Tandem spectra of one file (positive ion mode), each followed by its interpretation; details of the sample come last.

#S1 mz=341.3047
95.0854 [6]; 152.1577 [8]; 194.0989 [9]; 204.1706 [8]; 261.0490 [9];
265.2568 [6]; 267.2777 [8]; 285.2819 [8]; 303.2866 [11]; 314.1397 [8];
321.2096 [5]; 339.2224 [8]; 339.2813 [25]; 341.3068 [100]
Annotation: Composition C21H41O3+; not identified further. Another ion of the same compound would help confirm this. Retention 618 s.

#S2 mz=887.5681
163.1460 [7] = C7H19N2O2+; 445.2845 [10]; 526.2397 [7]; 531.3711 [7]; 532.2350 [9];
548.2391 [7] = C35H34NO5+; 549.2435 [23]; 550.2448 [13]; 560.2485 [7]; 591.2552 [13];
592.2672 [20] = C37H38NO6+; 608.2631 [27]; 609.2708 [66] = C35H37N4O6+; 610.2774 [43]; 611.2874 [9] = C35H39N4O6+;
884.5127 [8]; 885.6580 [7]; 887.5674 [100] = C55H75N4O6+ (precursor)
Annotation: Tentative composition C55H75N4O6+. Retention 626 s.
Chance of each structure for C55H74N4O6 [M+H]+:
- Bacteriochlorophyll B, CC=C1c2cc3[nH]c4c(c3C)C(=O)C(C(=O)OC)c4c3nc(cc4[nH]c(cc(n2)C1C)c(C(C)=O)c4C)C(C)C3CCC(=O)OCC=C(C)CCCC(C)CCCC(C)CCCC(C)C: 14%
- C=Cc1c2[nH]c(c1C)C=C1NC(=C3c4[nH]c(c(C)c4C(=O)C3C(=O)OC)C=c3[nH]c(c(C=O)c3CC)=C2)C(CCC(=O)OCC=C(C)CCCC(C)CCCC(C)CCCC(C)C)C1C: 5%
- C=Cc1c(=CO)c2cc3nc(c4c5nc(cc6[nH]c(cc1[nH]2)c(C)c6CC)=C(C)C5=C(O)C4C(=O)OC)C(CCC(=O)OCC=C(C)CCCC(C)CCCC(C)CCCC(C)C)C3C: 3%
- other: 78%

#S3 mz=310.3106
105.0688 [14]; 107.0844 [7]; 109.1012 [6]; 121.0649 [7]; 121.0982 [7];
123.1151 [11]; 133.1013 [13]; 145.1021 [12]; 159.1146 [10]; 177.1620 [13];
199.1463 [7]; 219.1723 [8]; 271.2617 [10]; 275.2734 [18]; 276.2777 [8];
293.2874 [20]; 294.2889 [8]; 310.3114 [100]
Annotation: Tentative composition C20H40NO+. A better scan would help confirm this. Retention 628 s.

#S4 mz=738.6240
144.1005 [13] = C7H14NO2+; 181.0484 [11] = C9H9O4+; 220.1124 [12] = C16H14N+; 236.1517 [10] = C10H22NO5+; 381.3002 [53] = C23H41O4+;
382.3019 [12]; 461.2371 [12]; 474.3788 [30] = C26H52NO6+; 500.3920 [32] = C28H54NO6+; 501.3923 [15];
502.4133 [10] = C28H56NO6+; 586.3239 [14]; 724.4258 [26]; 725.4410 [10]; 735.4770 [10];
736.5111 [12]; 736.5593 [10]; 738.6201 [100] = C44H84NO7+ (precursor)
Annotation: Tentative composition C44H84NO7+. Retention 631 s.

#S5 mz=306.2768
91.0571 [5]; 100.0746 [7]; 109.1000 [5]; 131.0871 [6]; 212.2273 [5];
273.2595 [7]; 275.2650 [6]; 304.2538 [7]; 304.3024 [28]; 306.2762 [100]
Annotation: Tentative composition C18H37NNaO+. Another ion of the same compound would help confirm this. Retention 632 s.

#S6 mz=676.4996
216.1954 [9] = C12H26NO2+; 240.2778 [4]; 254.2838 [7] = C17H36N+; 266.2842 [27] = C18H36N+; 267.2853 [8];
284.2934 [27] = C18H38NO+; 285.2980 [9]; 464.4447 [17] = C30H58NO2+; 465.4507 [5]; 482.4568 [64] = C30H60NO3+;
483.4565 [10] = C34H59O+; 484.4574 [9]; 500.4662 [100] = C30H62NO4+; 501.4701 [28]; 502.4755 [6];
637.2928 [4]; 658.5027 [6]; 676.5005 [32] = C36H70NO10+ (precursor)
Annotation: C36H70NO10+; most likely C36H69NO10 as [M+H]+. No structure assigned. Retention 640 s.
Chance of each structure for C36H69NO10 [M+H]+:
- CCCCCCCCCCCCCCCC(O)C(COC1OC(C(=O)O)C(O)C(O)C1O)NC(=O)C(O)CCCCCCCCCC (in silico): 22%
- other: 78%

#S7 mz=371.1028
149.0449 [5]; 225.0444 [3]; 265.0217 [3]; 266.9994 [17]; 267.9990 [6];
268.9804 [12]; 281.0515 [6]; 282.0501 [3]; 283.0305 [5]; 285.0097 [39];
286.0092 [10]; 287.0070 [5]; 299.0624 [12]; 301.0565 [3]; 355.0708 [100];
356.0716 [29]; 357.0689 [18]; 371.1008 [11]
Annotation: Reads as siloxane background ion. Retention 662 s.

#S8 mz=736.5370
104.0396 [7]; 113.0246 [5] = C5H5O3+; 130.0488 [7] = C5H8NO3+; 141.0394 [5] = C3H9O6+; 158.0449 [30] = C6H8NO4+;
176.0554 [100] = C6H10NO5+; 177.0593 [14]; 236.1490 [8] = C10H22NO5+; 244.1779 [5]; 380.3163 [16] = C23H42NO3+;
397.1933 [5]; 456.3690 [7] = C26H50NO5+; 474.3762 [19] = C26H52NO6+; 500.3916 [10] = C28H54NO6+; 561.4559 [6] = C35H61O5+;
733.4718 [9]; 734.4846 [5]; 736.5348 [28] = C42H74NO9+ (precursor)
Annotation: Tentative composition C42H74NO9+. Retention 663 s.

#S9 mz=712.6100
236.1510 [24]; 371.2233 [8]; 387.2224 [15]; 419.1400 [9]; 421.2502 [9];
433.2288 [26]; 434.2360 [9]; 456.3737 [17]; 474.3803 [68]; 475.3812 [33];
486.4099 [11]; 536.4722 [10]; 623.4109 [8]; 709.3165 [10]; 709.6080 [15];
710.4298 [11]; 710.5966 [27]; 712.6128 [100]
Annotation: Composition C42H82NO7+; not identified further. Retention 669 s.

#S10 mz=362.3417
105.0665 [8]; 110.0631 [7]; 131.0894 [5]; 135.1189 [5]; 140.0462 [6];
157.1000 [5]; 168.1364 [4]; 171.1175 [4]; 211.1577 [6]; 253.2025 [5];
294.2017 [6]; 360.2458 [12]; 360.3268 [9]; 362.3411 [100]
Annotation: Tentative composition C22H45NNaO+. Another ion of the same compound would help confirm this. Retention 673 s.

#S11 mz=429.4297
95.0857 [16] = C7H11+; 97.1008 [20] = C7H13+; 109.1004 [39] = C8H13+; 111.1171 [24] = C8H15+; 123.1157 [28] = C9H15+;
125.1327 [12] = C9H17+; 137.1318 [23] = C10H17+; 151.1470 [20] = C11H19+; 153.1651 [14] = C11H21+; 165.1629 [19] = C12H21+;
209.2302 [18]; 375.3986 [51] = C27H51+ (loss of 3 H2O); 376.4067 [20]; 393.4099 [100] = C27H53O+ (loss of 2 H2O); 394.4112 [34];
411.4250 [21]; 426.4119 [13]; 427.2841 [15]
Annotation: Tentative composition C27H57O3+. Retention 694 s.

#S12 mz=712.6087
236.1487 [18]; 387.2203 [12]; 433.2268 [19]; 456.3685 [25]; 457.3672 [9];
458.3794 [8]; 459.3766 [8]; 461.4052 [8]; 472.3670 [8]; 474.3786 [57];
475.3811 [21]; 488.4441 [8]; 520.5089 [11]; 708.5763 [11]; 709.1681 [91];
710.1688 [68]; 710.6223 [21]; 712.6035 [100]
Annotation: Composition C42H82NO7+; not identified further. A better scan would help confirm this. Retention 712 s.

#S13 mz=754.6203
236.1484 [25] = C10H22NO5+; 252.1454 [14] = C10H22NO6+; 269.1049 [12]; 334.1681 [18] = C18H24NO5+; 335.1828 [9];
339.2891 [15] = C21H39O3+; 472.3669 [9] = C26H50NO6+; 474.3842 [30] = C26H52NO6+; 475.3810 [13]; 498.3779 [34] = C28H52NO6+;
516.3887 [20] = C28H54NO7+; 520.3565 [9]; 736.6042 [56] = C44H82NO7+ (loss of H2O); 737.6110 [51]; 738.6118 [11];
752.6024 [12]; 752.6396 [22]; 754.6165 [100] = C44H84NO8+ (precursor)
Annotation: Tentative composition C44H84NO8+. Retention 717 s.

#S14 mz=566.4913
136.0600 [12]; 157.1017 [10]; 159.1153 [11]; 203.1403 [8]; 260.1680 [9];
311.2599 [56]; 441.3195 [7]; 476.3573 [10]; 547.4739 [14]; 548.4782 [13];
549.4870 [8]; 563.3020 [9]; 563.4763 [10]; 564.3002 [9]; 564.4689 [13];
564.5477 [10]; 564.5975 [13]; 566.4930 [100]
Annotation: Tentative composition C35H65O5+. The selected precursor is its M+1 isotope peak. Retention 718 s.

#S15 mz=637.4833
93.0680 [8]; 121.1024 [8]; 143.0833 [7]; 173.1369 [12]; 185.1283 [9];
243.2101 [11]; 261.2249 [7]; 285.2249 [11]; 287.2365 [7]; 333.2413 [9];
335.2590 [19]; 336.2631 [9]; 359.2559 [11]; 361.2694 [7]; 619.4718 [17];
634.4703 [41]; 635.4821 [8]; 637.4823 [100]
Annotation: Tentative composition C41H65O5+. Retention 719 s.

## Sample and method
Source: Cyanobacteria
Instrument: maXis
Preparation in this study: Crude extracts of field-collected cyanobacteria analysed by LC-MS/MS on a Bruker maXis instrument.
This injection: method: maXis LC-MS/MS; material: field-collected marine cyanobacteria crude extract
Dataset: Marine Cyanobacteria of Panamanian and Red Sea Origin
